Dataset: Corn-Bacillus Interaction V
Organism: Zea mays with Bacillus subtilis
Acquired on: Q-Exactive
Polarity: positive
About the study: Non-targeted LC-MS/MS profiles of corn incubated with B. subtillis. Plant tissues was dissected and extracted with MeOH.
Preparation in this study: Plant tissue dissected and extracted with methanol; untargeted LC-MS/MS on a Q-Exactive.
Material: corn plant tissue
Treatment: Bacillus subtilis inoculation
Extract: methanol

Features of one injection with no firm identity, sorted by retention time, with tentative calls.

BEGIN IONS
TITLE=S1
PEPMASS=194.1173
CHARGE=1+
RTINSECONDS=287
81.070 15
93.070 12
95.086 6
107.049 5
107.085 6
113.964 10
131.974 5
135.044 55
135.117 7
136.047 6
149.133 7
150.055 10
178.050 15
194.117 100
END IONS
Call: Ion formula probably C11H16NO2+. (p = 0.69).
Assigned peaks: 81.070 C6H9+; 93.070 C7H9+; 95.086 C7H11+ (loss of C4H5NO2); 107.049 C7H7O+ (loss of C4H9NO); 107.085 C8H11+ (loss of C3H5NO2); 135.044 C8H7O2+ (loss of C3H9N); 135.117 C10H15+ (loss of CHNO2); 150.055 C8H8NO2+ (loss of C3H8); 194.117 C11H16NO2+ (precursor)

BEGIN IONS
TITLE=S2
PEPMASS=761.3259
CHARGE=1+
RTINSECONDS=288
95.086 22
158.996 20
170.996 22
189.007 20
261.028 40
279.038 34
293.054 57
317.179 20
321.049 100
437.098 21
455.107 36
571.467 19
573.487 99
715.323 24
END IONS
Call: Mass differences fit CH2O2 to 715.323. Small ions: 95.086 C7H11+. No formula scored well. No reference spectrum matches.

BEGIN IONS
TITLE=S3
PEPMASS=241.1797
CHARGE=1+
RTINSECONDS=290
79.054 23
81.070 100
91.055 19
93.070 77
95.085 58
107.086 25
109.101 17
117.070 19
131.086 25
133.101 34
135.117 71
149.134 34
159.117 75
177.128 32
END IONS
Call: A weak lead: FA 12:2;O ethyl ester, C14H24O3, [M+H]+. (p = 0.56).
Assigned peaks: 79.054 C6H7+; 81.070 C6H9+; 91.055 C7H7+; 93.070 C7H9+; 95.085 C7H11+; 107.086 C8H11+; 109.101 C8H13+; 117.070 C9H9+; 131.086 C10H11+; 135.117 C10H15+; 159.117 C12H15+ (loss of C2H10O3); 177.128 C12H17O+ (loss of C2H8O2)

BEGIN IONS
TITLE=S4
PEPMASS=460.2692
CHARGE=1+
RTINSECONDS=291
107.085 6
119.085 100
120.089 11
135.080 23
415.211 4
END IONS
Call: C26H38NO6+; most likely C26H34O6 as [M+NH4]+. No structure assigned. This scan alone may not settle the call. (p = 0.74).
Assigned peaks: 107.085 C8H11+; 119.085 C9H11+; 135.080 C9H11O+; 415.211 C24H31O6+ (loss of C2H7N)

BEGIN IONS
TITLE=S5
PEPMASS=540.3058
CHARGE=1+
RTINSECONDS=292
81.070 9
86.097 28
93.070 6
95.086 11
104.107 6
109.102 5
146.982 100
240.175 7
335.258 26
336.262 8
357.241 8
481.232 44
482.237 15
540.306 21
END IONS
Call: A weak lead: LPC 18:3, C26H48NO7P, [M+Na]+. (p = 0.63).
Assigned peaks: 81.070 C6H9+; 86.097 C5H12N+; 93.070 C7H9+; 95.086 C7H11+; 104.107 C5H14NO+; 146.982 C2H5NaO4P+; 240.175 C17H22N+; 335.258 C21H35O3+; 481.232 C23H39NaO7P+ (loss of C3H9N); 540.306 C26H48NNaO7P+ (precursor)

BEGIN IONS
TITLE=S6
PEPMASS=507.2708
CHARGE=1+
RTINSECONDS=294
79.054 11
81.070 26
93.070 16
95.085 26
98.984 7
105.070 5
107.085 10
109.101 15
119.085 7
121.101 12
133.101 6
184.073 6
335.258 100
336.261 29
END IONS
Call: Likely the lipid LPG 18:3 (C24H43O9P, [M+H]+). (p = 0.74).
Assigned peaks: 79.054 C6H7+; 81.070 C6H9+; 93.070 C7H9+; 95.085 C7H11+; 98.984 H4O4P+; 105.070 C8H9+; 107.085 C8H11+; 109.101 C8H13+; 119.085 C9H11+; 121.101 C9H13+; 133.101 C10H13+; 335.258 C21H35O3+

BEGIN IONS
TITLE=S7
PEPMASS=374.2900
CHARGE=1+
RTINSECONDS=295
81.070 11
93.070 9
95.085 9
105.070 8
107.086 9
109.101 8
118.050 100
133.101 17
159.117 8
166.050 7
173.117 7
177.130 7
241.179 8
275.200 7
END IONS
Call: The ion is C20H40NO5+. This scan alone may not settle the call. (p = 0.94).
Assigned peaks: 81.070 C6H9+; 93.070 C7H9+; 95.085 C7H11+; 105.070 C8H9+; 107.086 C8H11+; 109.101 C8H13+; 133.101 C10H13+; 159.117 C12H15+; 173.117 C9H17O3+; 241.179 C14H25O3+; 275.200 C18H27O2+ (loss of C2H13NO3)

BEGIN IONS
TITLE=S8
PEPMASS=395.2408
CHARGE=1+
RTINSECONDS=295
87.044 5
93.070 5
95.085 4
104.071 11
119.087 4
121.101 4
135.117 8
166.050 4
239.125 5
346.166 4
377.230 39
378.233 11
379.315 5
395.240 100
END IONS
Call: C20H36NaO6+; most likely C20H36O6 as [M+Na]+. No structure assigned. (p = 0.76).
Assigned peaks: 87.044 C4H7O2+; 93.070 C7H9+; 95.085 C7H11+; 121.101 C9H13+; 135.117 C10H15+; 239.125 C11H20NaO4+; 377.230 C20H34NaO5+ (loss of H2O); 395.240 C20H36NaO6+ (precursor)

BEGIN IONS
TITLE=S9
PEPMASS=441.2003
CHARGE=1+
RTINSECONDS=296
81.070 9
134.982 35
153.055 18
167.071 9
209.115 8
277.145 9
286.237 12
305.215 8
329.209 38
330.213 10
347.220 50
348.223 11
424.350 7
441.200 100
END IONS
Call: Small ions: 167.071 C9H11O3+, 81.070 C6H9+. No formula scored well. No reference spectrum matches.

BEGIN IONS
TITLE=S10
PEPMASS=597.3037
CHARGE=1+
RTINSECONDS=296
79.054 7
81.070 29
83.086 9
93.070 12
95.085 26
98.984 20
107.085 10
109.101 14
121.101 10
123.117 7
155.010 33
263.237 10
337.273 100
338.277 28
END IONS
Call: A weak lead: LPI 18:2, C27H49O12P, [M+H]+. (p = 0.65).
Assigned peaks: 79.054 C6H7+; 81.070 C6H9+; 83.086 C6H11+; 93.070 C7H9+; 95.085 C7H11+; 98.984 H4O4P+; 107.085 C8H11+; 109.101 C8H13+; 121.101 C9H13+; 123.117 C9H15+; 155.010 C3H8O5P+; 263.237 C18H31O+; 337.273 C21H37O3+

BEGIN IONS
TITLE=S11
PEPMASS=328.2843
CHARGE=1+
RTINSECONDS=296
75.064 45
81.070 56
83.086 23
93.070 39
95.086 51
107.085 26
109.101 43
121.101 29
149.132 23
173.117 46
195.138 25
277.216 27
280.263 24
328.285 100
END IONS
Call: The ion is C19H38NO3+. This scan alone may not settle the call. (p = 0.97).
Assigned peaks: 81.070 C6H9+; 83.086 C6H11+; 93.070 C7H9+; 95.086 C7H11+; 107.085 C8H11+; 109.101 C8H13+; 121.101 C9H13+; 149.132 C11H17+; 173.117 C9H17O3+; 280.263 C18H34NO+ (loss of CH4O2); 328.285 C19H38NO3+ (precursor)

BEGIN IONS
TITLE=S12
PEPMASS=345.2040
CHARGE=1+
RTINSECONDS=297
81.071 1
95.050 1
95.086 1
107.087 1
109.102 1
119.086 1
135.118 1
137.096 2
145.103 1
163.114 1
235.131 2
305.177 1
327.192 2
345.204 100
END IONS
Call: C19H30NaO4+; most likely C19H30O4 as [M+Na]+. No structure assigned. (p = 0.80).
Assigned peaks: 81.071 C6H9+; 95.050 C6H7O+; 95.086 C7H11+; 119.086 C9H11+; 137.096 C9H13O+; 235.131 C12H20NaO3+; 327.192 C19H28NaO3+ (loss of H2O); 345.204 C19H30NaO4+ (precursor)

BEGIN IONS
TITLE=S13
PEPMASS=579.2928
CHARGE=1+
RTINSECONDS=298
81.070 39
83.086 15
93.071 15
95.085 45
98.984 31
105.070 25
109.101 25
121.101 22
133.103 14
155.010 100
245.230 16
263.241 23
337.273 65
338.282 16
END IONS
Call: Ion formula probably C27H48O11P+. Likely class: Glycerophospholipids. (p = 0.81).
Assigned peaks: 81.070 C6H9+; 83.086 C6H11+; 93.071 C7H9+; 95.085 C7H11+; 98.984 H4O4P+; 105.070 C8H9+; 109.101 C8H13+; 121.101 C9H13+; 155.010 C3H8O5P+; 337.273 C21H37O3+

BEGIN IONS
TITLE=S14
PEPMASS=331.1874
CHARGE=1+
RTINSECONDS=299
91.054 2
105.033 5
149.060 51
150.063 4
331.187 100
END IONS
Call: [M+Na]+ of C18H28O4; best candidate, uncertain: 2-(2-heptoxyethoxy)ethyl benzoate, CCCCCCCOCCOCCOC(=O)c1ccccc1. (p = 0.56).
Assigned peaks: 91.054 C7H7+; 105.033 C7H5O+; 149.060 C9H9O2+; 331.187 C18H28NaO4+ (precursor)
Ranked candidates for C18H28O4 [M+Na]+: 2-(2-heptoxyethoxy)ethyl benzoate, CCCCCCCOCCOCCOC(=O)c1ccccc1: 0.56; other: 0.44

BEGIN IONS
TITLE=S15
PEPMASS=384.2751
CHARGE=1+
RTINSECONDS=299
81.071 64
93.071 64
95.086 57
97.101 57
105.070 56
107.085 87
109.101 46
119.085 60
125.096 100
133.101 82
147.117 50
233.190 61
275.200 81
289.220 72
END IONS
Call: Ion formula probably C21H38NO5+. (p = 0.87).
Assigned peaks: 81.071 C6H9+; 93.071 C7H9+; 95.086 C7H11+; 97.101 C7H13+; 105.070 C8H9+; 107.085 C8H11+; 109.101 C8H13+; 119.085 C9H11+; 125.096 C8H13O+; 133.101 C10H13+; 147.117 C11H15+; 233.190 C16H25O+; 275.200 C18H27O2+

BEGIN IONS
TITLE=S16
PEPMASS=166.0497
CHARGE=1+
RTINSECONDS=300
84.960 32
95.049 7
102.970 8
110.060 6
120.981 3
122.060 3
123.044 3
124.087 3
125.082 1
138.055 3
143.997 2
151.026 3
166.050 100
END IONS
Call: Probably not a sample metabolite as such: calcium adduct ion, CaC2H12N3O3+. (p = 0.59)

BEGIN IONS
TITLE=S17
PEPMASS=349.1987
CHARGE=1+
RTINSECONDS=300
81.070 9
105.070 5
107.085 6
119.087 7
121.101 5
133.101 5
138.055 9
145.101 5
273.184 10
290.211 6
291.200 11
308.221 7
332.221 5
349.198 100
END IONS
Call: C18H30NaO5+; most likely C18H30O5 as [M+Na]+. No structure assigned.

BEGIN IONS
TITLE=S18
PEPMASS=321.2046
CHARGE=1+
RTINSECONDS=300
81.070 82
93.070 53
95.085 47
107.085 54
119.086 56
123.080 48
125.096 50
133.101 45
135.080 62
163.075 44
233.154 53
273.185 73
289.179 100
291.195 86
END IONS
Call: Mass differences fit CH2O to 291.195, CH4O to 289.179. Small ions: 133.101 C10H13+, 119.086 C9H11+, 107.085 C8H11+, 95.085 C7H11+, 93.070 C7H9+, 81.070 C6H9+. Formula candidates: C19H29O4+ 0.47. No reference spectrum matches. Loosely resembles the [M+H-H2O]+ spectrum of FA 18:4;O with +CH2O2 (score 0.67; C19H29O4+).

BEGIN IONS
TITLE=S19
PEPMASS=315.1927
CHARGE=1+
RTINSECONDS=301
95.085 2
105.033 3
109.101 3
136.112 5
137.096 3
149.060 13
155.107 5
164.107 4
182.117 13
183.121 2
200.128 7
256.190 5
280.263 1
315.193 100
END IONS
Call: Ion formula probably C18H28NaO3+.

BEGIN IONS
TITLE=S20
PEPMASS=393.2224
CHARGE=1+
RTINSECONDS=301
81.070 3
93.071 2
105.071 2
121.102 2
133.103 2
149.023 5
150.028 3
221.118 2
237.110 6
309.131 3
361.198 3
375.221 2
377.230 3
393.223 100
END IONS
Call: C20H34NaO6+; most likely C20H34O6 as [M+Na]+. No structure assigned. This scan alone may not settle the call. (p = 0.82).
Assigned peaks: 81.070 C6H9+; 93.071 C7H9+; 149.023 C8H5O3+; 221.118 C13H17O3+; 237.110 C11H18NaO4+; 309.131 C14H22NaO6+ (loss of C6H12); 361.198 C19H30NaO5+ (loss of CH4O); 393.223 C20H34NaO6+ (precursor)

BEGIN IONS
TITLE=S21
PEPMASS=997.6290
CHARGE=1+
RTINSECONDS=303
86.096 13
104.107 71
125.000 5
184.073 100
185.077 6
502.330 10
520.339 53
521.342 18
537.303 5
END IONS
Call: Small ions: 104.107 C5H14NO+, 86.096 C5H12N+. No formula scored well. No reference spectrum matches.

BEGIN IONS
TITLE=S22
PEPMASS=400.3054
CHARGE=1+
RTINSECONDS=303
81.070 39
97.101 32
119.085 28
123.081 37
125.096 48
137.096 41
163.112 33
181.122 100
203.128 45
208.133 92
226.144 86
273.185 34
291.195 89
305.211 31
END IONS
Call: Ion formula probably C22H42NO5+. (p = 0.88).
Assigned peaks: 81.070 C6H9+; 97.101 C7H13+; 119.085 C9H11+; 123.081 C8H11O+; 125.096 C8H13O+; 137.096 C9H13O+; 163.112 C11H15O+; 181.122 C11H17O2+; 203.128 C10H19O4+; 208.133 C12H18NO2+; 226.144 C12H20NO3+; 305.211 C19H29O3+ (loss of C3H13NO2)

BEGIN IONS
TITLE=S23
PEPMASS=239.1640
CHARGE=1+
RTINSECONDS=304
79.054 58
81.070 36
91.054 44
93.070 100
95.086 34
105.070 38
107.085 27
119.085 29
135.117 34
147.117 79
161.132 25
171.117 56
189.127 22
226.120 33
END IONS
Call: C14H23O3+; most likely C14H22O3 as [M+H]+. No structure assigned. (p = 0.74).
Assigned peaks: 79.054 C6H7+; 81.070 C6H9+; 91.054 C7H7+; 93.070 C7H9+; 95.086 C7H11+; 105.070 C8H9+; 107.085 C8H11+; 119.085 C9H11+; 135.117 C10H15+; 147.117 C11H15+ (loss of C3H8O3); 161.132 C12H17+ (loss of C2H6O3); 171.117 C13H15+ (loss of CH8O3); 189.127 C13H17O+ (loss of CH6O2)

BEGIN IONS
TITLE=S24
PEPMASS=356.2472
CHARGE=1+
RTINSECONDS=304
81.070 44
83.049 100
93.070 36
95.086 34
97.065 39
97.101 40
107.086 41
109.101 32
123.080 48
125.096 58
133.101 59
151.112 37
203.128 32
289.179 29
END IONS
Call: Small ions: 133.101 C10H13+, 109.101 C8H13+, 107.086 C8H11+, 97.101 C7H13+, 95.086 C7H11+, 93.070 C7H9+, 81.070 C6H9+. No formula scored well. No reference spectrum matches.

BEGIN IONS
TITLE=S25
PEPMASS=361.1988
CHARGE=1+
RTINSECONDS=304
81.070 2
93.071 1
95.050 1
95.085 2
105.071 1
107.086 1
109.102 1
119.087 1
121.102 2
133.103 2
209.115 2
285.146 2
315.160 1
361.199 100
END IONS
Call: C19H30NaO5+; most likely C19H30O5 as [M+Na]+. No structure assigned. (p = 0.76).
Assigned peaks: 81.070 C6H9+; 93.071 C7H9+; 95.050 C6H7O+; 95.085 C7H11+; 107.086 C8H11+; 209.115 C10H18NaO3+; 285.146 C16H22NaO3+ (loss of C3H8O2); 361.199 C19H30NaO5+ (precursor)

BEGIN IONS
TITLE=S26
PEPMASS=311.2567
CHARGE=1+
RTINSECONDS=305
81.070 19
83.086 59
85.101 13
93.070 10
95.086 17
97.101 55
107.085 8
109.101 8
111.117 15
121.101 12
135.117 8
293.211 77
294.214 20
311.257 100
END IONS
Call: The ion is C19H35O3+. Likely class: Glycerolipids. (p = 1.00).
Assigned peaks: 81.070 C6H9+; 83.086 C6H11+; 85.101 C6H13+; 93.070 C7H9+; 95.086 C7H11+; 97.101 C7H13+; 107.085 C8H11+; 109.101 C8H13+; 111.117 C8H15+; 121.101 C9H13+; 135.117 C10H15+; 311.257 C19H35O3+ (precursor)

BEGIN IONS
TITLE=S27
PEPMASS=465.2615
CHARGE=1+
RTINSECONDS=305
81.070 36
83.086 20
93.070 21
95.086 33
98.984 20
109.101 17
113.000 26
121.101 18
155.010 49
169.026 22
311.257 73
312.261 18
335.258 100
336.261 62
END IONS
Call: Ion formula probably C22H42O8P+. Likely class: Glycerophospholipids. (p = 0.81).
Assigned peaks: 81.070 C6H9+; 83.086 C6H11+; 93.070 C7H9+; 95.086 C7H11+; 98.984 H4O4P+; 109.101 C8H13+; 113.000 CH6O4P+; 121.101 C9H13+; 155.010 C3H8O5P+; 169.026 C4H10O5P+; 311.257 C19H35O3+; 335.258 C21H35O3+

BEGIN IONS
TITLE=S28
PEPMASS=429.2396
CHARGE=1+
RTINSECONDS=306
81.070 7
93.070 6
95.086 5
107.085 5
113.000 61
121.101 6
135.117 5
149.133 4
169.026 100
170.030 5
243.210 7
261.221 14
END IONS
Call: Small ions: 121.101 C9H13+, 107.085 C8H11+, 95.086 C7H11+, 93.070 C7H9+, 81.070 C6H9+. Formula candidates: C22H38O6P+ 0.49. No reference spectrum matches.

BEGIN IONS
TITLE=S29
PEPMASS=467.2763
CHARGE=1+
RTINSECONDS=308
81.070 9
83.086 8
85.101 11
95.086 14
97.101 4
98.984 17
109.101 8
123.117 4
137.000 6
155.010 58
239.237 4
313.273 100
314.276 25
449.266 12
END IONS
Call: Ion formula probably C22H44O8P+. Likely class: Glycerophospholipids. (p = 0.86).
Assigned peaks: 81.070 C6H9+; 83.086 C6H11+; 85.101 C6H13+; 95.086 C7H11+; 97.101 C7H13+; 98.984 H4O4P+; 109.101 C8H13+; 123.117 C9H15+; 137.000 C3H6O4P+; 155.010 C3H8O5P+; 239.237 C16H31O+; 313.273 C19H37O3+; 449.266 C22H42O7P+ (loss of H2O)
